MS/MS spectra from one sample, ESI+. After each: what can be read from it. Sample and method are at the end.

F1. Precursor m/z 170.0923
Major (20-100%): 96.068 / 95.061 [C5H7N2+ from *Cc1cncn1C] / 124.087 [C6H10N3+] / 109.076 [C6H9N2+]
Minor (0-20%): 97.075 [C5H9N2+ from *Cc1cncn1C] / 83.061 [C4H7N2+ from *c1cncn1C] / 81.045 [C4H5N2+ from *c1cncn1C] / 125.071 [C6H9N2O+] / 107.061 [C6H7N2+] / 170.091 [C7H12N3O2+ precursor] / 153.065 / 126.101 / 68.050 / 128.058 / 126.074 / 110.079 / 134.062 / 98.080
[M+H]+ of C7H11N3O2, probably 3-methylhistidine, Cn1cncc1CC(N)C(=O)O. Class: Carboxylic acids and derivatives. Eluted at 0.2 min.
Ranked candidates for C7H11N3O2 [M+H]+: 3-methylhistidine, Cn1cncc1CC(N)C(=O)O, p=75%; 1-Methyl-L-histidine, Cn1cnc(CC(N)C(=O)O)c1, p=5%; other, p=20%

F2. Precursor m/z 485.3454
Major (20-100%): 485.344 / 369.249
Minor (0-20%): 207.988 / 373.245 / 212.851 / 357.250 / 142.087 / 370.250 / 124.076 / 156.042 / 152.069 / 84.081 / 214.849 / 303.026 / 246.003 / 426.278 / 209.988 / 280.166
Small ions: 84.081 C5H10N+. Eluted at 0.2 min.

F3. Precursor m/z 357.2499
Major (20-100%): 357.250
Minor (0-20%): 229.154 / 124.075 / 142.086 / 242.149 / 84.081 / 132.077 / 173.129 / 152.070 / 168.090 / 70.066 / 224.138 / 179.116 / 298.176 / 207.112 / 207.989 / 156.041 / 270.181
Neutral losses: C3H9N to 298.176. Small ions: 84.081 C5H10N+, 70.066 C4H8N+. Tentative formulas, best first: C17H33N4O4+ (score 0.19, explains 88%). Eluted at 0.2 min.

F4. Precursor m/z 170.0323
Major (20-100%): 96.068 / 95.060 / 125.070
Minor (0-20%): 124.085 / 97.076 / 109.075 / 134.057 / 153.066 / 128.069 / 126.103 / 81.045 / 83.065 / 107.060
Ion formula probably C4H9KN3O2+. This ion alone may not settle the call. Some main peaks are unassigned, so the spectrum may be mixed. Eluted at 0.2 min.

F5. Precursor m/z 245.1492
Major (20-100%): 245.149 [C11H21N2O4+ precursor] / 114.055 [C5H8NO2+]
Minor (0-20%): 100.075 [C5H10NO+] / 85.029 [C4H5O2+] / 140.071 [C7H10NO2+] / 70.066 [C4H8N+] / 132.102 [C6H14NO2+] / 86.098 / 116.072 [C5H10NO2+] / 158.083 / 72.082 [C4H10N+] / 144.102 [C7H14NO2+] / 243.161 / 84.082 [C5H10N+] / 182.118 [C10H16NO2+] / 130.049 [C5H8NO3+] / 189.078 / 183.113 [C9H15N2O2+]
Likely formula C11H21N2O4 ([M]+, ion C11H21N2O4+). Class: Carboxylic acids and derivatives. Eluted at 0.3 min.
Ranked candidates for C11H21N2O4 [M]+: C[N+](C)(C)C(CO)C(=O)N1CCCC1C(=O)O (in silico), p=18%; other, p=82%

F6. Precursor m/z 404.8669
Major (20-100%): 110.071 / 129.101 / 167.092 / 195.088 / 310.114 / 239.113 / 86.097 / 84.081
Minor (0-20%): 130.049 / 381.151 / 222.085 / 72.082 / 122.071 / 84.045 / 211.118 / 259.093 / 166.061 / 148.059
Small ions: 86.097 C5H12N+, 84.081 C5H10N+, 84.045 C4H6NO+, 72.082 C4H10N+. Eluted at 0.4 min.

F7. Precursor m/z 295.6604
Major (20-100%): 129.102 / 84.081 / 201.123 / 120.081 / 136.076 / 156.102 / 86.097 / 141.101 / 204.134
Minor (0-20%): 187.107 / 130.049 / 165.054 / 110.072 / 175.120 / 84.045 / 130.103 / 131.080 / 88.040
Small ions: 88.040 C3H6NO2+, 86.097 C5H12N+, 84.081 C5H10N+, 84.045 C4H6NO+. Eluted at 0.4 min.

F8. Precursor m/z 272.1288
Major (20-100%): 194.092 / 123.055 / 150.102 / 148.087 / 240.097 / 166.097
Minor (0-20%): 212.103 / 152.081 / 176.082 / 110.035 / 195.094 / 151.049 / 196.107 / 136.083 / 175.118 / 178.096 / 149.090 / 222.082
Ion formula probably C16H18NO3+. Some main peaks are unassigned, so the spectrum may be mixed. Eluted at 0.4 min.

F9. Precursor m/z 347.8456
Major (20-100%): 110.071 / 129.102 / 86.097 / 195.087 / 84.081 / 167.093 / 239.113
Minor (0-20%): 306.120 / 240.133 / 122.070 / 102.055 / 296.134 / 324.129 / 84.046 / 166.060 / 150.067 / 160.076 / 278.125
Small ions: 102.055 C4H8NO2+, 86.097 C5H12N+, 84.081 C5H10N+, 84.046 C4H6NO+. Eluted at 0.4 min.

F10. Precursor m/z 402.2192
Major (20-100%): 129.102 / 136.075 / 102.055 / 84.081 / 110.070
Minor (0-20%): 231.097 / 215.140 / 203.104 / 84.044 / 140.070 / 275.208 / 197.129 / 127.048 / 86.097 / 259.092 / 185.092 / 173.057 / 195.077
Small ions: 102.055 C4H8NO2+, 86.097 C5H12N+, 84.081 C5H10N+. Eluted at 0.5 min.

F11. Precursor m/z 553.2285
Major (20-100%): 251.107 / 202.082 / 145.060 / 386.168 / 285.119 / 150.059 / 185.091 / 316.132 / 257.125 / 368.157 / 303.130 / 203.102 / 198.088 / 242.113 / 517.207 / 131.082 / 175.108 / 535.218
Neutral losses: H2O to 535.218, 2 H2O to 517.207. Tentative formulas, best first: C21H38N4O11P+ (score 0.30, explains 100%); C28H33N4O8+ (score 0.08, explains 95%). Eluted at 0.5 min.

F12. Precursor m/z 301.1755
Major (20-100%): 178.122 [C11H16NO+] / 180.138 [C11H18NO+] / 224.128 [C12H18NO3+] / 206.117 [C12H16NO2+] / 129.102 / 182.080 [C9H12NO3+]
Minor (0-20%): 242.138 [C12H20NO4+] / 179.126 / 196.132 [C11H18NO2+] / 181.140 / 162.127 [C11H16N+] / 138.091 [C8H12NO+] / 136.075 [C8H10NO+] / 164.068 / 185.056 [C7H9N2O4+] / 225.131 / 124.073 / 114.091 [C6H12NO+]
Ion formula probably C14H25N2O5+. This ion alone may not settle the call. Eluted at 0.6 min.

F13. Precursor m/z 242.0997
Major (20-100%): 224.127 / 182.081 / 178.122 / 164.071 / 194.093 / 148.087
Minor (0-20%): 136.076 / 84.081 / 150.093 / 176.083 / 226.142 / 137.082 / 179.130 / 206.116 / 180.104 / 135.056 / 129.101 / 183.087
Ion formula C9H17NNaO5+; adduct and structure open. This ion alone may not settle the call. Some main peaks are unassigned, so the spectrum may be mixed. Eluted at 0.6 min.

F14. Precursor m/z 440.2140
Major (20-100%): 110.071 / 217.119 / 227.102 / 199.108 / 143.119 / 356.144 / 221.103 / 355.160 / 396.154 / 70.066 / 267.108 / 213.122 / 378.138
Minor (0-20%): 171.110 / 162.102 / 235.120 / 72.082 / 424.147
Small ions: 72.082 C4H10N+, 70.066 C4H8N+. Eluted at 0.6 min.

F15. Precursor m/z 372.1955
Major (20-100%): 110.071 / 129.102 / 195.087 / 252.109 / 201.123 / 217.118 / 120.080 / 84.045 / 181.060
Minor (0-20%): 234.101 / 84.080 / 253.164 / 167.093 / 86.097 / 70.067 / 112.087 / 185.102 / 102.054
Small ions: 102.054 C4H8NO2+, 86.097 C5H12N+, 84.080 C5H10N+, 84.045 C4H6NO+. Eluted at 0.7 min.

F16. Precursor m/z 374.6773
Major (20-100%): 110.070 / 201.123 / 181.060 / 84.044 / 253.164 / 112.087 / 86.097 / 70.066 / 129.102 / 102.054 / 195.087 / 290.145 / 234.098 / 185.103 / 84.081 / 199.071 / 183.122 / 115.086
Small ions: 115.086 C5H11N2O+, 102.054 C4H8NO2+, 86.097 C5H12N+, 84.081 C5H10N+, 84.044 C4H6NO+, 70.066 C4H8N+. Eluted at 0.7 min.

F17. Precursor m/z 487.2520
Major (20-100%): 183.149 [C10H19N2O+] / 242.113 [C10H16N3O4+] / 327.202 / 343.196 / 155.081 [C7H11N2O2+]
Minor (0-20%): 70.066 [C4H8N+] / 211.145 [C11H19N2O2+] / 184.152 / 246.144 [C10H20N3O4+] / 127.086 [C6H11N2O+] / 145.060 [C5H9N2O3+] / 240.171 [C12H22N3O2+] / 326.169 / 133.060 [C4H9N2O3+] / 328.206 / 355.198 [C16H27N4O5+] / 117.066 [C4H9N2O2+] / 243.115
Ion formula probably C20H35N6O8+. The call may need more than this one scan. Eluted at 0.7 min.
Ranked candidates for C20H34N6O8 [M+H]+: CC(NC(=O)C(N)CC(=O)O)C(=O)NCC(=O)N1CCCC1C(=O)NC(CCCCN)C(=O)O (in silico), p=12%; other, p=88%

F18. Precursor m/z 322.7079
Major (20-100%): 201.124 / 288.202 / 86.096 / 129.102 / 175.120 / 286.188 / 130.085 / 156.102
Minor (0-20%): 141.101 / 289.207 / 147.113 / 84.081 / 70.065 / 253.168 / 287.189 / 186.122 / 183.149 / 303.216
Small ions: 86.096 C5H12N+, 84.081 C5H10N+, 70.065 C4H8N+. Eluted at 0.9 min.

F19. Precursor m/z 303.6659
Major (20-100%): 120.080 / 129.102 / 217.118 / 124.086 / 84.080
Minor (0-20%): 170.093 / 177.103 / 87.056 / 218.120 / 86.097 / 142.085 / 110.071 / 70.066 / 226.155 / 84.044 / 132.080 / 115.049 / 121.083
Small ions: 87.056 C3H7N2O+, 86.097 C5H12N+, 84.080 C5H10N+, 70.066 C4H8N+. Eluted at 1.0 min.

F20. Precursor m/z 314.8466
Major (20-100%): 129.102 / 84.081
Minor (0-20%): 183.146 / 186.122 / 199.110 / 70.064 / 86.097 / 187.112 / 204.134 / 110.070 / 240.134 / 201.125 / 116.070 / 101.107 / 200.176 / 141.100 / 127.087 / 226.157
Small ions: 101.107 C5H13N2+, 86.097 C5H12N+, 84.081 C5H10N+, 70.064 C4H8N+. Eluted at 1.1 min.

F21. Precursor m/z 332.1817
Major (20-100%): 102.055 [C4H8NO2+] / 173.092 [C7H13N2O3+] / 84.046 [C4H6NO+] / 132.102 [C6H14NO2+] / 243.135 [C11H19N2O4+] / 155.081 [C7H11N2O2+] / 197.127 [C10H17N2O2+]
Minor (0-20%): 201.086 [C8H13N2O4+] / 86.097 [C5H12N+] / 217.117 [C9H17N2O4+] / 129.102 / 130.085 [C6H12NO2+] / 128.070 [C6H10NO2+] / 84.081 [C5H10N+] / 169.133 [C9H17N2O+] / 174.097 / 70.067 / 198.126
Likely formula C14H25N3O6 ([M+H]+, ion C14H26N3O6+). Eluted at 1.1 min.

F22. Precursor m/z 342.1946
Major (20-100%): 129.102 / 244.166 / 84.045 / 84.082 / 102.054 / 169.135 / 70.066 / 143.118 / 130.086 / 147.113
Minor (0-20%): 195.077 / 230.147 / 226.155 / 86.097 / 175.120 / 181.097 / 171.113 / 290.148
Small ions: 169.135 C9H17N2O+, 102.054 C4H8NO2+, 86.097 C5H12N+, 84.082 C5H10N+, 84.045 C4H6NO+, 70.066 C4H8N+. Eluted at 1.1 min.

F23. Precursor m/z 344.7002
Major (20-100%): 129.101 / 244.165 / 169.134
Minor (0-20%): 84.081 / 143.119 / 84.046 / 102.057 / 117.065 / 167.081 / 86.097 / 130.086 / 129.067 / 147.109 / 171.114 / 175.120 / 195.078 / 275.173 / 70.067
Small ions: 117.065 C4H9N2O2+, 102.057 C4H8NO2+, 86.097 C5H12N+, 84.081 C5H10N+. Eluted at 1.1 min.

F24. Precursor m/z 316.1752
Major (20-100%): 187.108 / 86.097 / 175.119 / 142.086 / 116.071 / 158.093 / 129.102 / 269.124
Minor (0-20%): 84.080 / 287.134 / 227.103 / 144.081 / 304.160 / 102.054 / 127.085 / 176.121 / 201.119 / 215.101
Small ions: 144.081 C10H10N+, 116.071 C5H10NO2+, 102.054 C4H8NO2+, 86.097 C5H12N+, 84.080 C5H10N+. Eluted at 1.2 min.

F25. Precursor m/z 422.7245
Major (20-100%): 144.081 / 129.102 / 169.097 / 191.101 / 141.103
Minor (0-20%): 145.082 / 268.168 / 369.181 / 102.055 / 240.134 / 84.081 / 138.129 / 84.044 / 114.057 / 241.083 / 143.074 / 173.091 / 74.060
Small ions: 144.081 C10H10N+, 138.129 C9H16N+, 102.055 C4H8NO2+, 84.081 C5H10N+, 84.044 C4H6NO+, 74.060 C3H8NO+. Eluted at 1.2 min.

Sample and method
Source given for the study: food metagenome
Instrument: maXis
Study design: Food and beverage samples (tea, coffee, tomato, meat, milk and yogurt) were profiled by untargeted LC-MS/MS as part of a FoodOmics class project. The design is mainly a survey of food types, with some time-course tomato samples.
Method: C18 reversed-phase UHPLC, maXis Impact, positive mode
Extract: ethanol
Material: beef
Study: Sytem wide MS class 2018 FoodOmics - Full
